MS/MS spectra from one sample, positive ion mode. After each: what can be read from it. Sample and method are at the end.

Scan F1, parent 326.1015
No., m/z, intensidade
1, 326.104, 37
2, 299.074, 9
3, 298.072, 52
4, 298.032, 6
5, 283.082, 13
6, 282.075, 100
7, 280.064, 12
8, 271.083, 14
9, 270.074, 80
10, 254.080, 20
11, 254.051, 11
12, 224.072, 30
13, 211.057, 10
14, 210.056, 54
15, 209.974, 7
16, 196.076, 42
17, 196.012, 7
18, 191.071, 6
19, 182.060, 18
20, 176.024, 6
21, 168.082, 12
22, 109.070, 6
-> Neutral losses: C2H4 to 298.072. Ion C18H16NO5+, likely [M+H]+ of C18H15NO5; structure open. tR 2.8 min.

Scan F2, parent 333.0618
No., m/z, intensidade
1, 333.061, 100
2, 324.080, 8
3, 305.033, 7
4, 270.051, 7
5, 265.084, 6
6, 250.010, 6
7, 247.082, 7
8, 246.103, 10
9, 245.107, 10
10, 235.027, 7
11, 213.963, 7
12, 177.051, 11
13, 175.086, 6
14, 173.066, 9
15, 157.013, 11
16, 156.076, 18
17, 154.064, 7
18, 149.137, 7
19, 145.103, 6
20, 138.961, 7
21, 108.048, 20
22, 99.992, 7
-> Neutral losses: C2H4 to 305.033. Ion formula probably C12H14N4NaO4S+. This spectrum alone may not be enough to confirm it. tR 3.7 min.
Ranked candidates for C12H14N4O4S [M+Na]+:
Sulfadimethoxine, COc1cc(NS(=O)(=O)c2ccc(N)cc2)nc(OC)n1 (23%)
something else (77%)

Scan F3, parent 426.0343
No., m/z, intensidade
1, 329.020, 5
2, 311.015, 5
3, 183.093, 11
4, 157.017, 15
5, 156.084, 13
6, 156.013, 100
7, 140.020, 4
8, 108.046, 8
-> Ion C15H16N5O4S3+, likely [M+H]+ of C15H15N5O4S3; structure open. tR 3.7 min.
Ranked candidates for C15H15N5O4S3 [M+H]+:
Cc1nnc(NS(=O)(=O)c2ccc(NS(=O)(=O)c3ccc(N)cc3)cc2)s1 (in silico) (23%)
something else (77%)

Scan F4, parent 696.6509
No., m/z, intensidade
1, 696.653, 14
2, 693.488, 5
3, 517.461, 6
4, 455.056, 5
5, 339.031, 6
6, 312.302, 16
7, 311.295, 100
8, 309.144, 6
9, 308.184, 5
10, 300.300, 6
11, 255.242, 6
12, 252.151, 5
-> Ion formula probably C43H86NO5+. tR 7.5 min.
Ranked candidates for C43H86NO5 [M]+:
2-hydroxyethyl-methyl-bis(2-octadecanoyloxyethyl)azanium, CCCCCCCCCCCCCCCCCC(=O)OCC[N+](C)(CCO)CCOC(=O)CCCCCCCCCCCCCCCCC (20%)
something else (80%)

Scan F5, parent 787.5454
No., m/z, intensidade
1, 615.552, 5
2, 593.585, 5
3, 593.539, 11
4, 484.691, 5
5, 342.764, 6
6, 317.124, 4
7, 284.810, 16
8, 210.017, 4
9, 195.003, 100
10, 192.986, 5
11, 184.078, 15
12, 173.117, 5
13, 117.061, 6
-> Ion C41H81NaO10P+, likely [M+Na]+ of C41H81O10P; structure open. This scan alone may not settle the call. tR 8.6 min.

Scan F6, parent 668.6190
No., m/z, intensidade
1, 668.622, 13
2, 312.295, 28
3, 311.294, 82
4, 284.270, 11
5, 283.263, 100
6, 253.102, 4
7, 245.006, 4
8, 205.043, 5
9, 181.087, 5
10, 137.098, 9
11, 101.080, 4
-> Ion formula probably C41H82NO5+. tR 12.1 min.

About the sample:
MS platform: maXis
Study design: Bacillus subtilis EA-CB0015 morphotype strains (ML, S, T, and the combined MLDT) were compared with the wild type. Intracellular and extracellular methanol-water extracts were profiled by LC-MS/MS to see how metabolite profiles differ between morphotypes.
Run type: pooled QC
Data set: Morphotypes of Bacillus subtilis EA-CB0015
